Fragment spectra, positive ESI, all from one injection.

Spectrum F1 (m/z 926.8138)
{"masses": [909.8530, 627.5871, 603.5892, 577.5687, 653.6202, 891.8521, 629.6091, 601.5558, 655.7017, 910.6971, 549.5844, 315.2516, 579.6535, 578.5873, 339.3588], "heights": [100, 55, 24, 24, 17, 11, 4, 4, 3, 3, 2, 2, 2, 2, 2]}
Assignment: Tentative composition C59H108NO6+. Retention 68.1 min.

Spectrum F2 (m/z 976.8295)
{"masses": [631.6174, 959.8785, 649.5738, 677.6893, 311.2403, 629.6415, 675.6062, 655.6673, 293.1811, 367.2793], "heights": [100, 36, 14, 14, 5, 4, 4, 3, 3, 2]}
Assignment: Tentative composition C63H110NO6+. Retention 68.1 min.
Fragment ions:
- m/z 649.5738 C41H77O5+
- m/z 631.6174 C46H79+

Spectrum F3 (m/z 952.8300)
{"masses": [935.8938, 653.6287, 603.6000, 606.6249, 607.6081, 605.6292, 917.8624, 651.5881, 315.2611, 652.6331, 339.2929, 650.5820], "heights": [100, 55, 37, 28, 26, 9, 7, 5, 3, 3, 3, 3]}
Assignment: Tentative composition C61H110NO6+. A better scan would help confirm this. Retention 68.2 min.

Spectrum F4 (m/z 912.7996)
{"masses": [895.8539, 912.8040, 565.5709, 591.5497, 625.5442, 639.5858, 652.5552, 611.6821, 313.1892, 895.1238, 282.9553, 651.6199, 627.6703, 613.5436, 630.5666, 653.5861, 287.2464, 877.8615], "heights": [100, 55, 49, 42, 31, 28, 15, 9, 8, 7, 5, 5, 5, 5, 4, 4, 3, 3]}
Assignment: Tentative composition C58H106NO6+. Retention 68.3 min.

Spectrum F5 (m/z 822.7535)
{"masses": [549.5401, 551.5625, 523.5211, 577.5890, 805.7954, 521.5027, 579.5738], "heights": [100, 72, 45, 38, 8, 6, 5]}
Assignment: Tentative composition C51H100NO6+. A better scan would help confirm this. Retention 68.3 min.

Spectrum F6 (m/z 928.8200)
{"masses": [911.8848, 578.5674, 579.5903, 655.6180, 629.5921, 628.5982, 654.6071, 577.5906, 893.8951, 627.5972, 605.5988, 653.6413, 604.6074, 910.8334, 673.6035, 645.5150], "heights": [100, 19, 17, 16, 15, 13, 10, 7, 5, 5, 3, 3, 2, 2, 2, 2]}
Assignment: Tentative composition C59H108NO6+. What was isolated is the M+2 isotope of that ion. Retention 68.4 min.

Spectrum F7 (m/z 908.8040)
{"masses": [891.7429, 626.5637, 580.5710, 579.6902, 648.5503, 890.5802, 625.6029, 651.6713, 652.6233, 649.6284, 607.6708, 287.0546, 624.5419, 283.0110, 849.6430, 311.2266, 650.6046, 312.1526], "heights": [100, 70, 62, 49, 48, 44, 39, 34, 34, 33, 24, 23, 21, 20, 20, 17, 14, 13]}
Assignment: Tentative composition C59H106NO5+. A better scan would help confirm this. Retention 68.4 min.

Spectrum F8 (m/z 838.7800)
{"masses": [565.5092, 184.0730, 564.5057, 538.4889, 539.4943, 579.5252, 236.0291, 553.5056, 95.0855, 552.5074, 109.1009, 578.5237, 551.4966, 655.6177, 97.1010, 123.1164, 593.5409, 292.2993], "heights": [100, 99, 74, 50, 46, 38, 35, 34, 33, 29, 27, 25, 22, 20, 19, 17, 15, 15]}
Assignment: Small ions: 123.1164 C9H15+, 109.1009 C8H13+, 97.1010 C7H13+, 95.0855 C7H11+. Retention 68.4 min.

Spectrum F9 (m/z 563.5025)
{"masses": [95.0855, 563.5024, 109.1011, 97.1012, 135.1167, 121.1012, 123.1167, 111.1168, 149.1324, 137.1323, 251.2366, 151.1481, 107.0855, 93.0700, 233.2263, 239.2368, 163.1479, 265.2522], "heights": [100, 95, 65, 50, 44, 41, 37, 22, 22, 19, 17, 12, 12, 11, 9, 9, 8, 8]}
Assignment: Tentative composition C36H67O4+. Retention 68.4 min.
Fragment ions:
- m/z 563.5024 precursor
- m/z 265.2522 C18H33O+
- m/z 251.2366 C17H31O+
- m/z 239.2368 C16H31O+
- m/z 233.2263 C17H29+
- m/z 163.1479 C12H19+
- m/z 151.1481 C11H19+
- m/z 149.1324 C11H17+
- m/z 137.1323 C10H17+
- m/z 135.1167 C10H15+
- m/z 123.1167 C9H15+
- m/z 121.1012 C9H13+
- m/z 111.1168 C8H15+
- m/z 109.1011 C8H13+
- m/z 107.0855 C8H11+
- m/z 97.1012 C7H13+
- m/z 95.0855 C7H11+
- m/z 93.0700 C7H9+

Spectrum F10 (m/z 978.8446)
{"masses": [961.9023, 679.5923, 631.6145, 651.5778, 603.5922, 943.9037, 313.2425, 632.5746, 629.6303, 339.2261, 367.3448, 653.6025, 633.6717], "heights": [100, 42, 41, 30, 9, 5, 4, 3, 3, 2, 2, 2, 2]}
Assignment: Tentative composition C63H112NO6+. Confidence 0.74. Retention 68.5 min.
Fragment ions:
- m/z 679.5923 C45H77NO3+•
- m/z 631.6145 C46H79+

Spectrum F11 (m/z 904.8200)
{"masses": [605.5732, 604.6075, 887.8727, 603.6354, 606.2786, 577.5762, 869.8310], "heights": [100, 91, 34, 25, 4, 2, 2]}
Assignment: The ion is C57H108NO6+. What was isolated is the M+2 isotope of that ion. Retention 68.6 min.

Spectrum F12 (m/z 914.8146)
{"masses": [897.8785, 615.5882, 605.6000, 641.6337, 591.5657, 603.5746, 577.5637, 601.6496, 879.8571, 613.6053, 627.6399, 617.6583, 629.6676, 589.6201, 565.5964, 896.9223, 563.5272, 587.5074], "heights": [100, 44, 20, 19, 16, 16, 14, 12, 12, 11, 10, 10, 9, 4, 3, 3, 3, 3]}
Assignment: Tentative composition C58H108NO6+. Retention 68.6 min.

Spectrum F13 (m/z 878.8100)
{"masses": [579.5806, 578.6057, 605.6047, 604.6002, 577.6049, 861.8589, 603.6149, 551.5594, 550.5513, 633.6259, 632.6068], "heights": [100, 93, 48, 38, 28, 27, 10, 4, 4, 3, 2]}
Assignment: Tentative composition C55H106NO6+. What was isolated is the M+2 isotope of that ion. Retention 68.6 min.

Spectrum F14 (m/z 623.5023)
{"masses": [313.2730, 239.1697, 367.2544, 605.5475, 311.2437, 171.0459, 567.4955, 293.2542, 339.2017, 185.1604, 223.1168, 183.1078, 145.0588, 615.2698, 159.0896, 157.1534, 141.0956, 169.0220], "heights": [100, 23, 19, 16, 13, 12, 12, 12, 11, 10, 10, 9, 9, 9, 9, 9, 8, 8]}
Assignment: The ion is C41H67O4+. A better scan would help confirm this. Retention 68.7 min.

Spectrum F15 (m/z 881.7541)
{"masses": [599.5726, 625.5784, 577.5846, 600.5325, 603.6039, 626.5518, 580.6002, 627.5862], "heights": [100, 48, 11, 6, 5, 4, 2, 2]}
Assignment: Ion C55H102NaO6+, likely [M+Na]+ of C55H102O6; structure open. A better scan would help confirm this. Confidence 0.91. Retention 68.9 min.
Fragment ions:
- m/z 625.5784 C39H77O5+

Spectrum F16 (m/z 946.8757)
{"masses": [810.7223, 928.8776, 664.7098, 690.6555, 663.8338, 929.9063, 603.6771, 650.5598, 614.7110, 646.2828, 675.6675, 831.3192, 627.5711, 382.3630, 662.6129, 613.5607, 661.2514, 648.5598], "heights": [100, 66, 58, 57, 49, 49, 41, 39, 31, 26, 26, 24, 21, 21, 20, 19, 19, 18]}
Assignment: Tentative composition C60H116NO6+. Retention 68.9 min.

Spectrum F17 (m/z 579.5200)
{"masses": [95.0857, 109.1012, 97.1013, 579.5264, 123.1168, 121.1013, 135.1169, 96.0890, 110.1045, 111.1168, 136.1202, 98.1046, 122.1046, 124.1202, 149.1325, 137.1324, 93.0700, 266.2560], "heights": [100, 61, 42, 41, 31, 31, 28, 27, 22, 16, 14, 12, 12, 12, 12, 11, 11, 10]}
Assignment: Small ions: 149.1325 C11H17+, 137.1324 C10H17+, 135.1169 C10H15+, 123.1168 C9H15+, 121.1013 C9H13+, 111.1168 C8H15+, 109.1012 C8H13+, 97.1013 C7H13+, 95.0857 C7H11+, 93.0700 C7H9+. Retention 69.0 min.

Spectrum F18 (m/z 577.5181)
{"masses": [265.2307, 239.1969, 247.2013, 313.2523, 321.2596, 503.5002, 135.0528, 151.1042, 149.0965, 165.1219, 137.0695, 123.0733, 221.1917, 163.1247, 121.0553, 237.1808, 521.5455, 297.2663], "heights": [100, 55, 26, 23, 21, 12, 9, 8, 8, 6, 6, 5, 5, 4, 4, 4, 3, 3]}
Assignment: The ion is C37H69O4+. A better scan would help confirm this. Some main peaks are unassigned, so the spectrum may be mixed. Retention 69.0 min.

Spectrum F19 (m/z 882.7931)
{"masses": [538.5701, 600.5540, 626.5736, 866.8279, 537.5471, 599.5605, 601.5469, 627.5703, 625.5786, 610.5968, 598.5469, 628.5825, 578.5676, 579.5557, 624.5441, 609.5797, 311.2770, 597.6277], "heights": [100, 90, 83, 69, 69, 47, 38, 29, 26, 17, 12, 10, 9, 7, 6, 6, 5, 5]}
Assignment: Tentative composition C57H104NO5+. A better scan would help confirm this. Confidence 0.69. Retention 69.1 min.
Fragment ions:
- m/z 627.5703 C42H75O3+
- m/z 626.5736 C38H76NO5+
- m/z 609.5797 C39H77O4+
- m/z 600.5540 C36H74NO5+
- m/z 599.5605 C37H75O5+
- m/z 578.5676 C41H72N+

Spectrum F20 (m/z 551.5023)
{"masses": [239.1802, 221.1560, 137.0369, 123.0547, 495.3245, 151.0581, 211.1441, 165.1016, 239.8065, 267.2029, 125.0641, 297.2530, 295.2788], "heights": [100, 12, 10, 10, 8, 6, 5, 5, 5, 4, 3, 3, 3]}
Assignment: The ion is C35H67O4+. A better scan would help confirm this. Confidence 0.98. Retention 69.2 min.
Fragment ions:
- m/z 239.1802 C18H23+

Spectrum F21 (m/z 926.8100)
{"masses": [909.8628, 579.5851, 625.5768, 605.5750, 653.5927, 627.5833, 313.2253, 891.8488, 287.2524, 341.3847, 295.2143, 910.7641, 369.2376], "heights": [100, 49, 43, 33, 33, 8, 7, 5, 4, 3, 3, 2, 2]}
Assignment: Tentative composition C59H108NO6+. A better scan would help confirm this. Confidence 0.82. Retention 69.2 min.
Fragment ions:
- m/z 625.5768 C39H77O5+
- m/z 579.5851 C42H75+

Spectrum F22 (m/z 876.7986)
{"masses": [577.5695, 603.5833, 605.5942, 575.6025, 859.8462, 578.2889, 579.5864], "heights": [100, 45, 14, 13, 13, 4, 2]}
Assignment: The ion is C55H106NO6+. A better scan would help confirm this. Retention 69.2 min.

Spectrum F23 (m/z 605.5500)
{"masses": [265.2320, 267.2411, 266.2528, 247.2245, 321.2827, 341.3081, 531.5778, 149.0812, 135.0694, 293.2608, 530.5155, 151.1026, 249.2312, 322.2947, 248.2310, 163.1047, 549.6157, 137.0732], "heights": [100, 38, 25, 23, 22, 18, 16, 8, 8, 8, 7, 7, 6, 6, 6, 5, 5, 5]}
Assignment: The ion is C39H73O4+. A better scan would help confirm this. Retention 69.2 min.

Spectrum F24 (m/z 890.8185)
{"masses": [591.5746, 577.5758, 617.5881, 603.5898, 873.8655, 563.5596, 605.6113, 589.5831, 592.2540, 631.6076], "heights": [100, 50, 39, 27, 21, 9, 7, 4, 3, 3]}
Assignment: Tentative composition C56H108NO6+. A better scan would help confirm this. Retention 69.4 min.

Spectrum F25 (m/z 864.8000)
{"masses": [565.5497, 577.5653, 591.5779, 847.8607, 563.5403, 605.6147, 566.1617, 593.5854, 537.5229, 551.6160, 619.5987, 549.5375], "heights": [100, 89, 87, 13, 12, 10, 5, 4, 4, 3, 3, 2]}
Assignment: Tentative composition C54H106NO6+. Retention 69.4 min.

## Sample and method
Sample origin: Homo sapiens
Mass spectrometer: LTQ Orbitrap Velos
Preparation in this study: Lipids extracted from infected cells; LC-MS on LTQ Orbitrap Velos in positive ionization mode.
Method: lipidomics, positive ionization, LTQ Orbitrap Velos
Strain: 2B4
Time: 48 h post-infection
Material: cells
Treatment: icSARS-CoV infection
Dose: MOI 5
Data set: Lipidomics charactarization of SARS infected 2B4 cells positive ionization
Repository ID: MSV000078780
